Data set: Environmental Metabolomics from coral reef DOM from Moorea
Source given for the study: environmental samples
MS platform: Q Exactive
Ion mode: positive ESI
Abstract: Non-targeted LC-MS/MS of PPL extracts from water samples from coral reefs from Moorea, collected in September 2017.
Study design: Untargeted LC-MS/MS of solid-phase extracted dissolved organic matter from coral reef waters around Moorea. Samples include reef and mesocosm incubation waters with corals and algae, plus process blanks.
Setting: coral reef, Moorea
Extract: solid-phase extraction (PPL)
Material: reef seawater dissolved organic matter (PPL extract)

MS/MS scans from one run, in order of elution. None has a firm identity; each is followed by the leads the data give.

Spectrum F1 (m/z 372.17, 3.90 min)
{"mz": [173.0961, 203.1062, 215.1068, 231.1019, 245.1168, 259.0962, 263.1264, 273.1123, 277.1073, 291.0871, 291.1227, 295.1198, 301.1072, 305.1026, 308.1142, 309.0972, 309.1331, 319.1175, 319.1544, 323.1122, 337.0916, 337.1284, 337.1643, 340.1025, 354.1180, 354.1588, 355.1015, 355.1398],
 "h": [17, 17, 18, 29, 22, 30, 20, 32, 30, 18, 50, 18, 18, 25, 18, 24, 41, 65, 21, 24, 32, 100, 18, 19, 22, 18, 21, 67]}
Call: Reads as metal adduct ion. Estimated probability 0.65.

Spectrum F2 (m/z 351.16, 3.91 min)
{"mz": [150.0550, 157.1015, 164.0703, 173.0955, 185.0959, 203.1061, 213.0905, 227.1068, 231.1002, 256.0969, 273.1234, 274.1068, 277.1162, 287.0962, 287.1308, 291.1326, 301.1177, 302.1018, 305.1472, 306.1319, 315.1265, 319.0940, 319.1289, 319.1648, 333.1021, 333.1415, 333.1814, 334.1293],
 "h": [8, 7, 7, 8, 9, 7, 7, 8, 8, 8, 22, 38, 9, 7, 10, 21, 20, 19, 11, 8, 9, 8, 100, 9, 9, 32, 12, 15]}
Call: By mass alone: 157.1015 C12H13+.

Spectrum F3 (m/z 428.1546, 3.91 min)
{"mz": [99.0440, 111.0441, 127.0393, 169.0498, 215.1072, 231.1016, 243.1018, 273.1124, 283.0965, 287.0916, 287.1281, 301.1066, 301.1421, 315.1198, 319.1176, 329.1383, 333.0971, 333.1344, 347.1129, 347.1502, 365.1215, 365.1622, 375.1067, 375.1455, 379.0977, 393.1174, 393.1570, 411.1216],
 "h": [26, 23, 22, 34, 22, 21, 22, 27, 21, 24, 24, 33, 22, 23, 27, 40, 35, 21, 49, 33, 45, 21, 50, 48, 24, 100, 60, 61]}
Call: By mass alone: 169.0498 C8H9O4+, 127.0393 C6H7O3+, 111.0441 C6H7O2+, 99.0440 C5H7O2+.

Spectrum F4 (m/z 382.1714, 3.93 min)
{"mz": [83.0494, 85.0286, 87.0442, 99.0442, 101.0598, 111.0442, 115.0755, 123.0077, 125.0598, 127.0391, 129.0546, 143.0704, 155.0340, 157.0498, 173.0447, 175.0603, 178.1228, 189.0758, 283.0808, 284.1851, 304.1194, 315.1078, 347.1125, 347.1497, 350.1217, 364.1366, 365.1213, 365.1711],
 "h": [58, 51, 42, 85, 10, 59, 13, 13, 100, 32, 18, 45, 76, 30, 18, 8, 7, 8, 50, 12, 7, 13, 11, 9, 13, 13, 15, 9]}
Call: By mass alone: 173.0447 C7H9O5+, 157.0498 C7H9O4+, 155.0340 C7H7O4+, 143.0704 C7H11O3+, 129.0546 C6H9O3+, 127.0391 C6H7O3+, 125.0598 C7H9O2+, 115.0755 C6H11O2+, 111.0442 C6H7O2+, 101.0598 C5H9O2+, 99.0442 C5H7O2+, 87.0442 C4H7O2+, 85.0286 C4H5O2+, 83.0494 C5H7O+.

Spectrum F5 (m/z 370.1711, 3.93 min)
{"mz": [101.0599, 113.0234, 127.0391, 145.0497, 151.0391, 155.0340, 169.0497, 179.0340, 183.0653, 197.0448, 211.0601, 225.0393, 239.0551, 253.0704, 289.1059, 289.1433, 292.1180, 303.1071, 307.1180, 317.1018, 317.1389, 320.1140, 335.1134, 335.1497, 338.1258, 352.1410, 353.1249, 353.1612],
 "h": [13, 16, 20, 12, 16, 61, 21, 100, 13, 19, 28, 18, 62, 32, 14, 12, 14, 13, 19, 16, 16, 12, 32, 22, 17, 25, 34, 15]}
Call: By mass alone: 169.0497 C8H9O4+, 155.0340 C7H7O4+, 145.0497 C6H9O4+, 127.0391 C6H7O3+, 113.0234 C5H5O3+, 101.0599 C5H9O2+.

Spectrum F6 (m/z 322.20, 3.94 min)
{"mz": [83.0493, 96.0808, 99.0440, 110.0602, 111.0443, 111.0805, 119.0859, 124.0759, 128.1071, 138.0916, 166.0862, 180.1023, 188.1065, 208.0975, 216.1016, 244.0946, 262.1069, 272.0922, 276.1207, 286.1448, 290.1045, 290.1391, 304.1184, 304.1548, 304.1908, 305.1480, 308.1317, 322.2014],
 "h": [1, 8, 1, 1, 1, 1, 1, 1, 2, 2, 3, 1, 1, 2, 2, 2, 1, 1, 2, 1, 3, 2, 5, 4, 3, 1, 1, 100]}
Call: By mass alone: 166.0862 C9H12NO2+, 138.0916 C8H12NO+, 128.1071 C7H14NO+, 124.0759 C7H10NO+, 119.0859 C9H11+, 111.0805 C7H11O+, 111.0443 C6H7O2+, 110.0602 C6H8NO+, 99.0440 C5H7O2+, 96.0808 C6H10N+, 83.0493 C5H7O+.

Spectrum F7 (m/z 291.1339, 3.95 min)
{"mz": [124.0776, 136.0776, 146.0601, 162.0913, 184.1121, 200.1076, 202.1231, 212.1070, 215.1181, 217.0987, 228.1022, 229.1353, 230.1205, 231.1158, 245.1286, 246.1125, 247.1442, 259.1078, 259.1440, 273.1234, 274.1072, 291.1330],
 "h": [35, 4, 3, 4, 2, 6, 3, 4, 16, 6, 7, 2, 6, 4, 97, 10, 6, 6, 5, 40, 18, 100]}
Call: No annotation.

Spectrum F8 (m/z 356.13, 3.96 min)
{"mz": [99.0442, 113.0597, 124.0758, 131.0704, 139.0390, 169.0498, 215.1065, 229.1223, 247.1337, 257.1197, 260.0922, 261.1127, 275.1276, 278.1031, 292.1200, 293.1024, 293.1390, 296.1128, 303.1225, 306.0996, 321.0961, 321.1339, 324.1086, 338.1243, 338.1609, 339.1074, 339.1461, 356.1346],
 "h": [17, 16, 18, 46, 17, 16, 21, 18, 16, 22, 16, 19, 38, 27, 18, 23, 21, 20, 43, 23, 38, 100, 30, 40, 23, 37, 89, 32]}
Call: By mass alone: 169.0498 C8H9O4+, 139.0390 C7H7O3+, 131.0704 C6H11O3+, 124.0758 C7H10NO+, 113.0597 C6H9O2+, 99.0442 C5H7O2+.

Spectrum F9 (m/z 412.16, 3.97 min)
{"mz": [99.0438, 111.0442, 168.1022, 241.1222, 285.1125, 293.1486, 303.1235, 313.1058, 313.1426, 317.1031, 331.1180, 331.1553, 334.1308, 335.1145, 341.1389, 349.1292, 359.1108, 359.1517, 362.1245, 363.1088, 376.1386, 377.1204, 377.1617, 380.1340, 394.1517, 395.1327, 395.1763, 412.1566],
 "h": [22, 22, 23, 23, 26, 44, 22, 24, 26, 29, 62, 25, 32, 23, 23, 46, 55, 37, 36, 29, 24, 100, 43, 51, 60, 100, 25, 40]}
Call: By mass alone: 168.1022 C9H14NO2+, 111.0442 C6H7O2+, 99.0438 C5H7O2+.

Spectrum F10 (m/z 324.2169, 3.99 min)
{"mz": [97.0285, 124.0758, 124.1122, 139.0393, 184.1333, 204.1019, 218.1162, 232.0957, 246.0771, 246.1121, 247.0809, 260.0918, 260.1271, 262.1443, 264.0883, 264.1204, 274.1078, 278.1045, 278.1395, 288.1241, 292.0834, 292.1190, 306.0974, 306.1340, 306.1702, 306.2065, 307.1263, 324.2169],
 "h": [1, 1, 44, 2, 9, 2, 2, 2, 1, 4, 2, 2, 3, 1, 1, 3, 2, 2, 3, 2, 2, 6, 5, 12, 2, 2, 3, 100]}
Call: By mass alone: 139.0393 C7H7O3+, 124.1122 C8H14N+.

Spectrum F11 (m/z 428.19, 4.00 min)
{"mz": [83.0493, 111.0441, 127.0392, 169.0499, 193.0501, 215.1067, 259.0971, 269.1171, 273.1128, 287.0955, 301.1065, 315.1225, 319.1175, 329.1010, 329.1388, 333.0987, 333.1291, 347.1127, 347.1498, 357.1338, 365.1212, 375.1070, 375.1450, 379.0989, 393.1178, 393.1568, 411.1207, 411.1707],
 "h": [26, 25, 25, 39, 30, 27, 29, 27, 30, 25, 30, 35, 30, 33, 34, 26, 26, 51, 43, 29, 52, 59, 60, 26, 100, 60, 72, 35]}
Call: By mass alone: 169.0499 C8H9O4+, 127.0392 C6H7O3+, 111.0441 C6H7O2+, 83.0493 C5H7O+.

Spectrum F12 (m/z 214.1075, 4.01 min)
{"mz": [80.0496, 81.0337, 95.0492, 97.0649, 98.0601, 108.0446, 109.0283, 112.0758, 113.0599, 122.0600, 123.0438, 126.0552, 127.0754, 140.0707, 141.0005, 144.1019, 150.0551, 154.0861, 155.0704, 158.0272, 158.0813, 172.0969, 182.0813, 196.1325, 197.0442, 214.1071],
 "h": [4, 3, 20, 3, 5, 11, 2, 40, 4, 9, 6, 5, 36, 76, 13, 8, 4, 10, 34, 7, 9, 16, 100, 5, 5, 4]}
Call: By mass alone: 172.0969 C8H14NO3+, 158.0813 C7H12NO3+, 155.0704 C8H11O3+, 154.0861 C8H12NO2+, 144.1019 C7H14NO2+, 140.0707 C7H10NO2+, 127.0754 C7H11O2+, 126.0552 C6H8NO2+, 123.0438 C7H7O2+, 122.0600 C7H8NO+, 112.0758 C6H10NO+, 108.0446 C6H6NO+, 98.0601 C5H8NO+, 95.0492 C6H7O+.

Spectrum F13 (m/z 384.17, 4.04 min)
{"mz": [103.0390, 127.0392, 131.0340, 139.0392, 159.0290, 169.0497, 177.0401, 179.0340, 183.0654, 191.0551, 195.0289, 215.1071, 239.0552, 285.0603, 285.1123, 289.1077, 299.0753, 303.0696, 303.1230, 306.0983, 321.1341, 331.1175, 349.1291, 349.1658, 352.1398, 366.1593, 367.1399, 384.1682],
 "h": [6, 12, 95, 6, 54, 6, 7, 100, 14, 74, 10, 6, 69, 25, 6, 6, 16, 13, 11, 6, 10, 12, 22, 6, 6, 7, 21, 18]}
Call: Reads as metal adduct ion. This scan alone may not settle the call. Estimated probability 0.69.

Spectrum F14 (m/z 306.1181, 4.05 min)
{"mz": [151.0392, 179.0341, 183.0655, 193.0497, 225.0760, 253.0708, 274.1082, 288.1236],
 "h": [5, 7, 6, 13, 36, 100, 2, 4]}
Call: Unknown.

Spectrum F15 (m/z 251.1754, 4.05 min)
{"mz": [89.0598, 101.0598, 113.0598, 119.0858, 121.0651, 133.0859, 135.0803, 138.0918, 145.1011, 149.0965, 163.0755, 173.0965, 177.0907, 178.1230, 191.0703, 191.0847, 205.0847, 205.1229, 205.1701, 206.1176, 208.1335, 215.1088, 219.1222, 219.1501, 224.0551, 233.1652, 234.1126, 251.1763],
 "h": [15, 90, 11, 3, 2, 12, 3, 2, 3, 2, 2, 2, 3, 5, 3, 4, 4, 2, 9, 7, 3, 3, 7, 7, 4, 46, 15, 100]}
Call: By mass alone: 113.0598 C6H9O2+, 101.0598 C5H9O2+, 89.0598 C4H9O2+.

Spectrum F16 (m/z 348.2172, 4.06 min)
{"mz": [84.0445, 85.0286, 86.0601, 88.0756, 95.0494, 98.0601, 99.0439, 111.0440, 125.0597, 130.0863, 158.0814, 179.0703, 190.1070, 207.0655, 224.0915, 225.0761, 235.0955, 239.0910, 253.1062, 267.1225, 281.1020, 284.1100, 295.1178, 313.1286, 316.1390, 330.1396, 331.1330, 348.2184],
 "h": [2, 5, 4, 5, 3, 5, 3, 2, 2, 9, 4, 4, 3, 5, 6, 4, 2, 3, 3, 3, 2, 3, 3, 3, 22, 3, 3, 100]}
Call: By mass alone: 158.0814 C7H12NO3+, 130.0863 C6H12NO2+, 125.0597 C7H9O2+, 111.0440 C6H7O2+, 99.0439 C5H7O2+, 98.0601 C5H8NO+, 95.0494 C6H7O+, 88.0756 C4H10NO+, 86.0601 C4H8NO+, 85.0286 C4H5O2+, 84.0445 C4H6NO+.

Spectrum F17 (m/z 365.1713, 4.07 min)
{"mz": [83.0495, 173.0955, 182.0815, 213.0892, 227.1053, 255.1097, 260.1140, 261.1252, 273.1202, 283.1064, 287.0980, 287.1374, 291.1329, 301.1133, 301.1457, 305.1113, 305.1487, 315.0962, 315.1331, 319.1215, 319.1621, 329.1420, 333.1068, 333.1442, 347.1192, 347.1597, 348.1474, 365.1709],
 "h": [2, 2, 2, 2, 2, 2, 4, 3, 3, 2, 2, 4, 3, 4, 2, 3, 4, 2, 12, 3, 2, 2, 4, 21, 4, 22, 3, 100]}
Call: By mass alone: 83.0495 C5H7O+.

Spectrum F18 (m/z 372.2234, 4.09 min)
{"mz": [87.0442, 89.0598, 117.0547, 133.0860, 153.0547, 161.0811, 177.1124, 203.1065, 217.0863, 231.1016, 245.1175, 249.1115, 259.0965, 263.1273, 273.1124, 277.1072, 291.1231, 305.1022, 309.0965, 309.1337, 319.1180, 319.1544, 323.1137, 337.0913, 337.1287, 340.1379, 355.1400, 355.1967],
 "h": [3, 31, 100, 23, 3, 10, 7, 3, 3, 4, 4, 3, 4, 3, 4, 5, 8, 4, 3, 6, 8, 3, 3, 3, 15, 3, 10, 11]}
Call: By mass alone: 161.0811 C7H13O4+, 133.0860 C6H13O3+, 117.0547 C5H9O3+, 89.0598 C4H9O2+.

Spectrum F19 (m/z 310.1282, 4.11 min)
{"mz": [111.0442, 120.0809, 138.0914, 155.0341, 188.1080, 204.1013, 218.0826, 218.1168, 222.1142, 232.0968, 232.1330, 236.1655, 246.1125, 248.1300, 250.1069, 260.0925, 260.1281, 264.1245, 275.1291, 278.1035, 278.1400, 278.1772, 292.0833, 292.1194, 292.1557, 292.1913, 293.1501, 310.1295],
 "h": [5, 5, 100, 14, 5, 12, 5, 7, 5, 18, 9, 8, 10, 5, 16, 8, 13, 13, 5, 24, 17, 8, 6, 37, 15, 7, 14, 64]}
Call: By mass alone: 155.0341 C7H7O4+, 138.0914 C8H12NO+.
